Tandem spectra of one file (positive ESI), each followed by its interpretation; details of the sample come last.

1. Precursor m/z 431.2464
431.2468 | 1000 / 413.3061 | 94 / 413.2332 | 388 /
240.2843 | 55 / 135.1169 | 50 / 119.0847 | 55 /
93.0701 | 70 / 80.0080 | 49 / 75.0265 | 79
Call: Low-mass fragments fit 135.1169 C10H15+, 93.0701 C7H9+. No formula scored well. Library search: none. Retention time: 5.2 min.

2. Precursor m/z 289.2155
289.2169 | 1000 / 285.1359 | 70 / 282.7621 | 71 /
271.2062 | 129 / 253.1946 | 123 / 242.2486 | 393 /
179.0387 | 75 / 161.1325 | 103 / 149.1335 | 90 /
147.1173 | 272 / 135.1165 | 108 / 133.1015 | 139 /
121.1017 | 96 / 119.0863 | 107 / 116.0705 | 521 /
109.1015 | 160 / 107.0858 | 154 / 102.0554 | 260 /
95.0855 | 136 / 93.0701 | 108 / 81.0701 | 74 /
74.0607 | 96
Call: Composition C19H29O2+; not identified further. Retention time: 5.2 min.

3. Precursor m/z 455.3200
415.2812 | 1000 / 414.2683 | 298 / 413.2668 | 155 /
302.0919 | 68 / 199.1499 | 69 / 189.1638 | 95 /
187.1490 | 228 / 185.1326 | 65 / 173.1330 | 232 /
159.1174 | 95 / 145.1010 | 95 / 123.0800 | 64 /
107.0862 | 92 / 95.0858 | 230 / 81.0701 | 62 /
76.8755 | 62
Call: Low-mass fragments fit 173.1330 C13H17+, 145.1010 C11H13+, 123.0800 C8H11O+, 95.0858 C7H11+, 81.0701 C6H9+. No formula scored well. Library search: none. Retention time: 5.2 min.

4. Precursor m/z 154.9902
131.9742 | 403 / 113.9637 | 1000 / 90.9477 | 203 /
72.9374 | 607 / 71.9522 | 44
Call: Likely inorganic or metal-containing ion. Retention time: 5.2 min.

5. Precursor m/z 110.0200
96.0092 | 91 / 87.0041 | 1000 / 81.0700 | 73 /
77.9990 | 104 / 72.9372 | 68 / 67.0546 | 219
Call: Probably not a sample metabolite as such: magnesium adduct ion, MgC2H4N3O+. This scan alone may not settle the call. Retention time: 5.2 min.

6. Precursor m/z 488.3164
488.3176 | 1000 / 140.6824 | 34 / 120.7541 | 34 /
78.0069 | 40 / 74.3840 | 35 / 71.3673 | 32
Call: Composition C27H47NNaO3S+; not identified further. This ion alone may not settle the call. Retention time: 5.3 min.

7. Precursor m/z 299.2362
299.2364 | 1000 C21H31O+ precursor / 281.2253 | 483 / 255.2112 | 68 C19H27+ (loss of C2H4O) /
239.1806 | 64 / 187.1487 | 68 C14H19+ / 173.1319 | 53 C13H17+ /
171.1160 | 56 C13H15+ / 159.1170 | 221 C12H15+ / 149.1328 | 45 C11H17+ /
147.1164 | 102 C11H15+ / 145.1017 | 104 C11H13+ / 143.0863 | 51 C11H11+ /
135.1170 | 48 C10H15+ / 133.1014 | 95 C10H13+ / 131.0862 | 87 C10H11+ /
121.1017 | 77 C9H13+ / 119.0855 | 72 C9H11+ / 109.1014 | 168 C8H13+ /
107.0858 | 69 C8H11+ / 105.0697 | 50 C8H9+ / 95.0854 | 107 C7H11+ /
81.0699 | 78 C6H9+
Call: Composition C21H31O+; not identified further. Likely class: Steroids and steroid derivatives. Retention time: 5.3 min.
Candidates, with the chance of each: 5beta-pregnan-3,20-dione, CC(=O)C1CCC2C3CCC4CC(=O)CCC4(C)C3CCC12C as [M+H-H2O]+, p=46%; CC(=O)C1CCC2C3C=CC4=CCCCC4(C)C3CCC12C as [M+H]+, p=11%; something else, p=43%

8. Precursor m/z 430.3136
430.3138 | 395 C27H44NOS+ precursor / 339.2664 | 114 / 321.2572 | 78 C24H33+ /
201.1635 | 110 C15H21+ / 177.1277 | 72 C12H17O+ / 175.1485 | 87 C13H19+ /
174.0957 | 95 / 161.1327 | 153 C12H17+ / 159.1173 | 80 C12H15+ /
149.1329 | 66 C11H17+ / 147.1172 | 111 C11H15+ / 135.1171 | 71 C10H15+ /
133.1013 | 61 C10H13+ / 107.0859 | 70 C8H11+ / 92.0528 | 297 C3H10NS+ /
81.0700 | 152 C6H9+ / 75.0266 | 1000 C3H7S+
Call: Likely formula C27H47NO3S ([M+H-2H2O]+, ion C27H44NOS+). Retention time: 5.3 min.
Candidates for C27H47NO3S [M+H-2H2O]+, with the chance of each: CSCCNC(=O)CCC(C)C1CCC2C3C(O)CC4CC(O)CCC4(C)C3CCC12C, p=24%; CSCCNC(=O)CCC(C)C1CCC2C3CC(O)C4CC(O)CCC4(C)C3CCC12C (in silico), p=11%; CSCCNC(=O)CCC(C)C1CCC2C3CCC4CC(O)CCC4(C)C3CC(O)C12C, p=4%; something else, p=61%

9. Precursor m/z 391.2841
373.2736 | 449 C24H37O3+ (loss of H2O) / 356.2667 | 196 / 355.2631 | 1000 C24H35O2+ (loss of 2 H2O) /
337.2545 | 195 / 319.2424 | 125 C24H31+ (loss of H8O4) / 213.1635 | 62 C16H21+ /
199.1484 | 138 C15H19+ / 187.1484 | 64 C14H19+ / 173.1328 | 133 C13H17+ /
161.1324 | 152 C12H17+ / 159.1169 | 443 C12H15+ / 147.1169 | 139 C11H15+ /
145.1008 | 189 C11H13+ / 135.1170 | 59 C10H15+ / 133.1015 | 171 C10H13+ /
131.0857 | 58 C10H11+ / 121.1013 | 66 C9H13+ / 109.1012 | 66 C8H13+ /
107.0860 | 58 C8H11+ / 105.0699 | 157 C8H9+ / 95.0855 | 112 C7H11+ /
81.0702 | 139 C6H9+
Call: [M+H-H2O]+ of C24H40O5; probably cholic acid, CC(CCC(=O)O)C1CCC2C3C(O)CC4CC(O)CCC4(C)C3CC(O)C12C or a near isomer. Retention time: 5.3 min.
Candidates, with the chance of each: cholic acid, CC(CCC(=O)O)C1CCC2C3C(O)CC4CC(O)CCC4(C)C3CC(O)C12C as [M+H-H2O]+, p=35%; CC(CCC(=O)O)C1CCC2C3CCC4CC(O)CCC4(C)C34OC4CC12C as [M+H]+, p=4%; 3beta-Hydroxy-11-oxo-5beta-cholan-24-oic Acid, CC(CCC(=O)O)C1CCC2C3CCC4CC(O)CCC4(C)C3C(=O)CC12C as [M+H]+, p=4%; CC(CCC(=O)O)C1CCC2C3C(O)CC4CC(O)CCC4(C)C3C(O)CC12C as [M+H-H2O]+, p=4%; 3alpha,12alpha,15alpha-Trihydroxy-5beta-cholan-24-oic Acid, CC(CCC(=O)O)C1CC(O)C2C3CCC4CC(O)CCC4(C)C3CC(O)C12C as [M+H-H2O]+, p=4%; something else, p=49%

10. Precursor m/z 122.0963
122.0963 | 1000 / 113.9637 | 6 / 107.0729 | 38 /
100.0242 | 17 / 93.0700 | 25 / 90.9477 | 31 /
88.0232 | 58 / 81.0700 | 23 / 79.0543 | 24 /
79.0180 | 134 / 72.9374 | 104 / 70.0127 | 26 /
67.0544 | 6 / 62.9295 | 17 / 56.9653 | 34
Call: Likely formula C8H11N ([M+H]+, ion C8H12N+). Retention time: 5.4 min.

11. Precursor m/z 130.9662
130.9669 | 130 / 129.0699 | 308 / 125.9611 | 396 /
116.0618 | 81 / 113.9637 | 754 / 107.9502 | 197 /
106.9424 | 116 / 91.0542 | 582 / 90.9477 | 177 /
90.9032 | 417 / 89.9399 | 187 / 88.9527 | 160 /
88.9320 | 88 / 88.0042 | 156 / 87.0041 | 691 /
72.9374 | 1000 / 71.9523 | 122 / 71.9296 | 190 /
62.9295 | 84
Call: Likely inorganic or metal-containing ion. Retention time: 5.5 min.

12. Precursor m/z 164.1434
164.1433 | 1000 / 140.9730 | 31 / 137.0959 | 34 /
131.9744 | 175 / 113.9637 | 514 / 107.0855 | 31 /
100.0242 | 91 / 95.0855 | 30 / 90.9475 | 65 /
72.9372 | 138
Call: Likely inorganic or metal-containing ion. Retention time: 5.5 min.

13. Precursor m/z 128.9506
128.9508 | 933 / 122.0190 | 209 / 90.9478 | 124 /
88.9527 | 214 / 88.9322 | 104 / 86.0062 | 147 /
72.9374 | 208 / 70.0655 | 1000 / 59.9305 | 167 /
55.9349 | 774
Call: Probably not a sample metabolite as such: iron adduct ion, FeC2H3NO2+. This scan alone may not settle the call. Retention time: 5.5 min.

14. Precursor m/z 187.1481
187.1480 | 1000 C14H19+ precursor / 159.1165 | 239 C12H15+ (loss of C2H4) / 145.1012 | 362 C11H13+ (loss of C3H6) /
131.0851 | 63 C10H11+ (loss of C4H8) / 88.0216 | 462 / 83.0853 | 74 C6H11+ /
51.0590 | 53
Call: Composition C14H19+; not identified further. Retention time: 5.5 min.

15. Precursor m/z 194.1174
194.1176 | 1000 C11H16NO2+ precursor / 167.0698 | 134 / 135.0441 | 657 C8H7O2+ (loss of C3H9N) /
130.9892 | 76 / 129.9790 | 94 / 112.9784 | 80 /
112.9670 | 56 / 111.9684 | 155 / 107.0488 | 41 C7H7O+ (loss of C4H9NO) /
95.0492 | 126 C6H7O+ (loss of C5H9NO) / 71.9522 | 254 / 58.0656 | 191 C3H8N+
Call: Likely formula C11H16NO2 ([M]+, ion C11H16NO2+). Retention time: 5.5 min.
Candidates for C11H16NO2 [M]+, with the chance of each: (4-carboxyphenyl)methyl-trimethylazanium, C[N+](C)(C)Cc1ccc(C(=O)O)cc1, p=48%; (3-carboxyphenyl)methyl-trimethylazanium, C[N+](C)(C)Cc1cccc(C(=O)O)c1, p=3%; something else, p=49%

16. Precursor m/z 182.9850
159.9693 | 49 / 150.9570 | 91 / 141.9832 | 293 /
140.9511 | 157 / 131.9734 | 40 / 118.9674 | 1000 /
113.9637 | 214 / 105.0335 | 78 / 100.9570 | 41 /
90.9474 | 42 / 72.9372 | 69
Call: Likely inorganic or metal-containing ion. Retention time: 5.5 min.

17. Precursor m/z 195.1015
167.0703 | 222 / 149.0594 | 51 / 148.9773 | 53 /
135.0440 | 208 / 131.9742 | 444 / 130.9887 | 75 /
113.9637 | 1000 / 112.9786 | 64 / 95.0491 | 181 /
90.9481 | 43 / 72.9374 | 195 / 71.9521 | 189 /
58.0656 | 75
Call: Likely formula C11H14O3 ([M+H]+, ion C11H15O3+). Some main peaks are unassigned, so the spectrum may be mixed. Retention time: 5.5 min.

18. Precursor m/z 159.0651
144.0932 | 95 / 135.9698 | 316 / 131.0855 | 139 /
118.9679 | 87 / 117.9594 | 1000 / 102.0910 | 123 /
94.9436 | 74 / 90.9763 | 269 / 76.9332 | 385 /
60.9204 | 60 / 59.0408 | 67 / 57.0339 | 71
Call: Likely inorganic or metal-containing ion. This scan alone may not settle the call. Retention time: 5.5 min.

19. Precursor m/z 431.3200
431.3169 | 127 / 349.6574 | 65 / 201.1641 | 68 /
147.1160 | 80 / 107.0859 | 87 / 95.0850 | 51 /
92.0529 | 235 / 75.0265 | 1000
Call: Low-mass fragments fit 107.0859 C8H11+, 95.0850 C7H11+. Ranked ion formulas (unconfirmed): C25H43N4S+ 0.18. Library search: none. Retention time: 5.6 min.

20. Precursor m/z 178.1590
178.1580 | 1000 C12H20N+ precursor / 155.9754 | 357 / 135.1170 | 59 C10H15+ (loss of C2H5N) /
134.0969 | 238 C9H12N+ (loss of C3H8) / 121.1014 | 113 C9H13+ (loss of C3H7N) / 119.0491 | 405 /
107.0856 | 84 C8H11+ (loss of C4H9N) / 95.0857 | 108 C7H11+ (loss of C5H9N) / 91.0545 | 55 C7H7+ (loss of C5H13N) /
88.0218 | 73 / 81.0703 | 101 C6H9+ (loss of C6H11N) / 58.0658 | 239 C3H8N+
Call: Best ion formula, uncertain: C12H20N+. Retention time: 5.6 min.

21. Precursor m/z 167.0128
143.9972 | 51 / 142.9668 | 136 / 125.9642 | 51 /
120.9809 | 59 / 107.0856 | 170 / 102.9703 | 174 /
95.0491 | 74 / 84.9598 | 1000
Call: Likely inorganic or metal-containing ion. Retention time: 5.7 min.

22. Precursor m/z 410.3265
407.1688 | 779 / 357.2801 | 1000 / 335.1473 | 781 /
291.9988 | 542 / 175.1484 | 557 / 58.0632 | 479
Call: Composition C24H44NO4+; not identified further. Retention time: 5.7 min.

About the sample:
Source: Rattus
Mass spectrometer: Q Exactive
Preparation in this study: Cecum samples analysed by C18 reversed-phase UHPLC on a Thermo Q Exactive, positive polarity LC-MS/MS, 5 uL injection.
Material: cecum
Method: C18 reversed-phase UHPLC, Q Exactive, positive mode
Data set: SEED - Rat Cecum
Accession: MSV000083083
